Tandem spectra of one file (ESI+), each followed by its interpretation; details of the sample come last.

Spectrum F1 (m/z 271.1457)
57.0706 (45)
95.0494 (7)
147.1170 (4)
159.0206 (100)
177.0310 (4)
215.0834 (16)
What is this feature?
C14H24O3P+; most likely C14H23O3P as [M+H]+. No structure assigned. Likely class: Benzene and substituted derivatives. Estimated probability 0.87. Elutes at 382 s.
Peak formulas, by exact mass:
- 215.0834 = C10H16O3P+ (loss of C4H8)
- 159.0206 = C6H8O3P+ (loss of C8H16)
- 57.0706 = C4H9+
Possible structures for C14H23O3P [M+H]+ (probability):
- (2,4-ditert-butylphenyl) dihydrogen phosphite, CC(C)(C)c1ccc(OP(O)O)c(C(C)(C)C)c1 0.36
- something else 0.64

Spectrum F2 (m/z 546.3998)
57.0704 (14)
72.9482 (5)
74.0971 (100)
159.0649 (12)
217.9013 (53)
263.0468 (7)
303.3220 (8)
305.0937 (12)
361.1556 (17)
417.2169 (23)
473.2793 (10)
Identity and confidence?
Low-mass fragments fit 74.0971 C4H12N+, 57.0704 C4H9+. Elutes at 379 s.

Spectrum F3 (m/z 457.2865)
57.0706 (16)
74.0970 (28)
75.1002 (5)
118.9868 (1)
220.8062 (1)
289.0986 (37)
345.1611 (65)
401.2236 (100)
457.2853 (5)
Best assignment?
Ion formula probably C28H42O3P+. Elutes at 381 s.

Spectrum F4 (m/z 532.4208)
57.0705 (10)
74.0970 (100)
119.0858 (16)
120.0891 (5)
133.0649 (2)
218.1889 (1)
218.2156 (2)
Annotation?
Formula candidates: C29H58NO7+ (84% of fragment height). If C29H58NO7+: assigned ions: 119.0858 C9H11+, 57.0705 C4H9+. Elutes at 370 s.

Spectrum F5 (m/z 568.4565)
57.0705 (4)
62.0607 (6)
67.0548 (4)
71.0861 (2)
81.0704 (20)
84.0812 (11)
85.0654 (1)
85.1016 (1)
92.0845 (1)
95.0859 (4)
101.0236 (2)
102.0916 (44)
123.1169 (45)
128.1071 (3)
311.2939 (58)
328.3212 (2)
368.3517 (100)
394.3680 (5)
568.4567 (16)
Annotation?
C33H62NO6+; most likely C33H61NO6 as [M+H]+. No structure assigned. Elutes at 345 s.

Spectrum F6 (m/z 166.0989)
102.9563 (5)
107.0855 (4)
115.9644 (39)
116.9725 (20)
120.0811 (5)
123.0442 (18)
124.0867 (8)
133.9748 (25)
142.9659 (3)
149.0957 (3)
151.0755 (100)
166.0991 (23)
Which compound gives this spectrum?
Low-mass fragments fit 124.0867 C6H10N3+, 123.0442 C7H7O2+, 120.0811 C8H10N+. Elutes at 352 s.

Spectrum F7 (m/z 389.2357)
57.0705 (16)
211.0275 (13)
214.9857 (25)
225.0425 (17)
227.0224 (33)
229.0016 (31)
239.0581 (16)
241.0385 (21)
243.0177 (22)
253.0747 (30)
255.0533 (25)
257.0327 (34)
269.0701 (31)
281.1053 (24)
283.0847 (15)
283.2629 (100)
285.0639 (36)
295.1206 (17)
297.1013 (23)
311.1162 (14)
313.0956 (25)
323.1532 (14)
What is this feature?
Low-mass fragments fit 57.0705 C4H9+. Elutes at 375 s.

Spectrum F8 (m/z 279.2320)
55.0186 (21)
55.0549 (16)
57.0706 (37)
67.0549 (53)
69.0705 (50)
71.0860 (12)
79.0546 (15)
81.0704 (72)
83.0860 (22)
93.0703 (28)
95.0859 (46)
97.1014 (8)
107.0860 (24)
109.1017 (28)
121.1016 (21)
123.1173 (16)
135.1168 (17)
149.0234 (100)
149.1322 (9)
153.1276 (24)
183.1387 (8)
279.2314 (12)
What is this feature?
The ion is C18H31O2+. Estimated probability 1.00. Elutes at 353 s.
Peak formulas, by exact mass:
- 279.2314 = C18H31O2+ precursor
- 183.1387 = C11H19O2+ (loss of C7H12)
- 153.1276 = C10H17O+ (loss of C8H14O)
- 149.1322 = C11H17+ (loss of C7H14O2)
- 135.1168 = C10H15+ (loss of C8H16O2)
- 123.1173 = C9H15+ (loss of C9H16O2)
- 121.1016 = C9H13+ (loss of C9H18O2)
- 109.1017 = C8H13+ (loss of C10H18O2)
- 107.0860 = C8H11+ (loss of C10H20O2)
- 97.1014 = C7H13+ (loss of C11H18O2)
- 95.0859 = C7H11+ (loss of C11H20O2)
- 93.0703 = C7H9+ (loss of C11H22O2)
- 83.0860 = C6H11+ (loss of C12H20O2)
- 81.0704 = C6H9+ (loss of C12H22O2)
- 79.0546 = C6H7+
- 71.0860 = C5H11+
- 69.0705 = C5H9+
- 67.0549 = C5H7+
- 57.0706 = C4H9+
- 55.0549 = C4H7+
- 55.0186 = C3H3O+

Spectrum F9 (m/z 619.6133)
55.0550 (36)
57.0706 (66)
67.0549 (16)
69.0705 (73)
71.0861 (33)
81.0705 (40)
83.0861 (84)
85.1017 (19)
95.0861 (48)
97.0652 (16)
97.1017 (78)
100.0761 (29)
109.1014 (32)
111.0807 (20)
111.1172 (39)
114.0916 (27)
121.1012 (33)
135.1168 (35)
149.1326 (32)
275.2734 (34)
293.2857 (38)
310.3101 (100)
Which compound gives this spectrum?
The ion is C40H79N2O2+. Estimated probability 0.95. Elutes at 380 s.
Peak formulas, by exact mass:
- 275.2734 = C20H35+
- 149.1326 = C11H17+
- 135.1168 = C10H15+
- 121.1012 = C9H13+
- 114.0916 = C6H12NO+
- 111.1172 = C8H15+
- 111.0807 = C7H11O+
- 109.1014 = C8H13+
- 100.0761 = C5H10NO+
- 97.1017 = C7H13+
- 97.0652 = C6H9O+
- 95.0861 = C7H11+
- 85.1017 = C6H13+
- 83.0861 = C6H11+
- 81.0705 = C6H9+
- 71.0861 = C5H11+
- 69.0705 = C5H9+
- 67.0549 = C5H7+
- 57.0706 = C4H9+
- 55.0550 = C4H7+

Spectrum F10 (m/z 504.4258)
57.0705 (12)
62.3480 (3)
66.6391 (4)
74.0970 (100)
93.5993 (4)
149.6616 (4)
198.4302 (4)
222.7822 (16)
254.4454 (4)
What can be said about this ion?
Ion formula probably C28H58NO6+. Estimated probability 0.59. Elutes at 364 s.
Peak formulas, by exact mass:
- 74.0970 = C4H12N+
- 57.0705 = C4H9+
Possible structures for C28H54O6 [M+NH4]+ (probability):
- didodecyl 2,3-dihydroxybutanedioate, CCCCCCCCCCCCOC(=O)C(O)C(O)C(=O)OCCCCCCCCCCCC 0.30
- something else 0.70

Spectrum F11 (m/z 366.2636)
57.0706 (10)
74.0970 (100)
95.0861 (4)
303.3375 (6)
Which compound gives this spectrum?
Ion formula probably C21H36NO4+. Estimated probability 0.53. Elutes at 347 s.
Peak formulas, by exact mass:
- 74.0970 = C4H12N+
- 57.0706 = C4H9+

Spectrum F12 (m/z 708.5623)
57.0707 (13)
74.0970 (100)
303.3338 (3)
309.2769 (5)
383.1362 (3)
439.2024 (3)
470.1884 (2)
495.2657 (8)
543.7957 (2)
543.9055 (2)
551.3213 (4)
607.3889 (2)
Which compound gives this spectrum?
Formula candidates: C38H78NO10+ (38% of fragment height). Low-mass fragments fit 74.0970 C4H12N+. Elutes at 376 s.

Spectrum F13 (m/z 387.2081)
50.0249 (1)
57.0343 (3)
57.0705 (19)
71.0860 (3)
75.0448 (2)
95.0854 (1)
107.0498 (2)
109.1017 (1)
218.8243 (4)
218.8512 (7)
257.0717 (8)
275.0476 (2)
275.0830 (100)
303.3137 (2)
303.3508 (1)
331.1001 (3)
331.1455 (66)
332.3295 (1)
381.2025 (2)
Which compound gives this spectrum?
Formula candidates: C23H32O3P+ (58% of fragment height). Precursor loses C4H8 to 331.1455. Low-mass fragments fit 57.0705 C4H9+. Elutes at 362 s.

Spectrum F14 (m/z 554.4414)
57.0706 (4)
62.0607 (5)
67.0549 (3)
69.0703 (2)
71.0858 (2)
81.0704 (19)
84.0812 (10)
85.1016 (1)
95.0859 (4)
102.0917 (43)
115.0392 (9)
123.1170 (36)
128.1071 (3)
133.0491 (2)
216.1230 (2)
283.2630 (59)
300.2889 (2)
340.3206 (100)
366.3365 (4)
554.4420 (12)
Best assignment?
The ion is C32H60NO6+. Likely class: Fatty Acyls. Estimated probability 0.96. Elutes at 344 s.
Peak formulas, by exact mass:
- 554.4420 = C32H60NO6+ precursor
- 366.3365 = C23H44NO2+ (loss of C9H16O4)
- 283.2630 = C18H35O2+
- 123.1170 = C9H15+
- 115.0392 = C5H7O3+
- 102.0917 = C5H12NO+
- 95.0859 = C7H11+
- 84.0812 = C5H10N+
- 81.0704 = C6H9+
- 62.0607 = C2H8NO+
- 57.0706 = C4H9+

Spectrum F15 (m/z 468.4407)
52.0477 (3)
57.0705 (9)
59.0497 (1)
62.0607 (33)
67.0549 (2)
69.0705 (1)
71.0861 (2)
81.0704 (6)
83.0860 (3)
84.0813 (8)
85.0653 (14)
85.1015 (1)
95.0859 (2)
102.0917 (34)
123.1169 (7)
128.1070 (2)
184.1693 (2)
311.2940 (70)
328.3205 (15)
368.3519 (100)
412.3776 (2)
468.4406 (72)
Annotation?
The ion is C29H58NO3+. Elutes at 340 s.

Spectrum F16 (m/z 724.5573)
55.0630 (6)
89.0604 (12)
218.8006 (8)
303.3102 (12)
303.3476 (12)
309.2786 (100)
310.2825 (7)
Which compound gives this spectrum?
Ion formula probably C38H78NO11+. Another ion of the same compound would help confirm this. Estimated probability 0.59. Elutes at 376 s.
Peak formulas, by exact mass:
- 309.2786 = C20H37O2+

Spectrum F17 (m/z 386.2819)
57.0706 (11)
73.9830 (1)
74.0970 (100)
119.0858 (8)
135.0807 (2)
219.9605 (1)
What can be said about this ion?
Formula candidates: C21H41NO3P+ (73% of fragment height). Low-mass fragments fit 119.0858 C9H11+, 74.0970 C4H12N+. Elutes at 356 s.

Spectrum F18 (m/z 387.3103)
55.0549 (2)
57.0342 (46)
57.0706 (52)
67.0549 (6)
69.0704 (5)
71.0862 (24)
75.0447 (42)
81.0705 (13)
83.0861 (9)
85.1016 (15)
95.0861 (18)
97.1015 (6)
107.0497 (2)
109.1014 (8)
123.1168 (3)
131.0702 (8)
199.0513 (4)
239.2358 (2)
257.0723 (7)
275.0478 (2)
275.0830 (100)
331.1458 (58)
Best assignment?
Ion formula probably C22H43O5+. Estimated probability 0.61. Elutes at 360 s.
Peak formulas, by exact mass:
- 131.0702 = C6H11O3+
- 109.1014 = C8H13+
- 97.1015 = C7H13+
- 95.0861 = C7H11+
- 85.1016 = C6H13+
- 83.0861 = C6H11+
- 81.0705 = C6H9+
- 75.0447 = C3H7O2+
- 71.0862 = C5H11+
- 69.0704 = C5H9+
- 67.0549 = C5H7+
- 57.0706 = C4H9+
- 57.0342 = C3H5O+

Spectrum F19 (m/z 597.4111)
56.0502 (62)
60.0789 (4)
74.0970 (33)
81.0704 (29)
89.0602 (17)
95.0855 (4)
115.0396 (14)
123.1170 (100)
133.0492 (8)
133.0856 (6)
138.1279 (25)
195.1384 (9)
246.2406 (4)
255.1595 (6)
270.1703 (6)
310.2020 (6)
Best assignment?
Low-mass fragments fit 138.1279 C9H16N+, 123.1170 C9H15+, 115.0396 C5H7O3+, 89.0602 C4H9O2+, 81.0704 C6H9+, 74.0970 C4H12N+. Often a marker: 89.0602 (polyethylene glycol unit); isomers are possible. Elutes at 359 s.

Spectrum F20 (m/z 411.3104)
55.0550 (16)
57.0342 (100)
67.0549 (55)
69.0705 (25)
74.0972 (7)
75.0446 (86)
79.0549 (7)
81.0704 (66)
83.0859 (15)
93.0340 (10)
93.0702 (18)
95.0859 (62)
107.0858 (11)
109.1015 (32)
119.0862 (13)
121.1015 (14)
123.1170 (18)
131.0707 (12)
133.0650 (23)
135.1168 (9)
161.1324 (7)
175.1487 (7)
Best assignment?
Ion formula probably C24H43O5+. Elutes at 354 s.
Peak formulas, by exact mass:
- 175.1487 = C13H19+
- 161.1324 = C12H17+
- 135.1168 = C10H15+
- 133.0650 = C9H9O+
- 131.0707 = C6H11O3+
- 123.1170 = C9H15+
- 121.1015 = C9H13+
- 119.0862 = C9H11+
- 109.1015 = C8H13+
- 107.0858 = C8H11+
- 95.0859 = C7H11+
- 93.0702 = C7H9+
- 93.0340 = C6H5O+
- 83.0859 = C6H11+
- 81.0704 = C6H9+
- 79.0549 = C6H7+
- 75.0446 = C3H7O2+
- 69.0705 = C5H9+
- 67.0549 = C5H7+
- 57.0342 = C3H5O+
- 55.0550 = C4H7+

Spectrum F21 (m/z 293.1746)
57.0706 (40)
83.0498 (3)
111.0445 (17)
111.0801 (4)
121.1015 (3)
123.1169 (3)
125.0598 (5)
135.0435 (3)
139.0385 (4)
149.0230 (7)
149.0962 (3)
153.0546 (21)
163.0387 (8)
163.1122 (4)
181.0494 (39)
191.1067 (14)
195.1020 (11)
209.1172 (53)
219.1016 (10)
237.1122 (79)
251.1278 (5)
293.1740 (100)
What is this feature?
C17H25O4+; most likely C17H24O4 as [M+H]+. No structure assigned. Estimated probability 0.81. Elutes at 346 s.
Peak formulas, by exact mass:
- 293.1740 = C17H25O4+ precursor
- 251.1278 = C14H19O4+ (loss of C3H6)
- 237.1122 = C13H17O4+ (loss of C4H8)
- 219.1016 = C13H15O3+ (loss of C4H10O)
- 209.1172 = C12H17O3+ (loss of C5H8O)
- 195.1020 = C11H15O3+ (loss of C6H10O)
- 191.1067 = C12H15O2+ (loss of C5H10O2)
- 181.0494 = C9H9O4+ (loss of C8H16)
- 163.1122 = C11H15O+ (loss of C6H10O3)
- 163.0387 = C9H7O3+ (loss of C8H18O)
- 153.0546 = C8H9O3+ (loss of C9H16O)
- 149.0230 = C8H5O3+ (loss of C9H20O)
- 139.0385 = C7H7O3+ (loss of C10H18O)
- 125.0598 = C7H9O2+ (loss of C10H16O2)
- 121.1015 = C9H13+ (loss of C8H12O4)
- 111.0801 = C7H11O+ (loss of C10H14O3)
- 111.0445 = C6H7O2+ (loss of C11H18O2)
- 83.0498 = C5H7O+
- 57.0706 = C4H9+

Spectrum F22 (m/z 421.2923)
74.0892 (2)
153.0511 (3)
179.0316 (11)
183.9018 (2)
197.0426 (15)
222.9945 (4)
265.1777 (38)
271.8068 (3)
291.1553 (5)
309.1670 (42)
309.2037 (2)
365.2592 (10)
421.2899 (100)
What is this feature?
Formula candidates: C23H42NaO5+ (61% of fragment height). Elutes at 381 s.

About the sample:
Organisms in the study include: Botrytis cinerea, Bacillus subtilis
MS platform: Q Exactive HF
Sample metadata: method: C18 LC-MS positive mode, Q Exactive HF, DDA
Title: Botrytis-Bacillus - Interaction
Tags: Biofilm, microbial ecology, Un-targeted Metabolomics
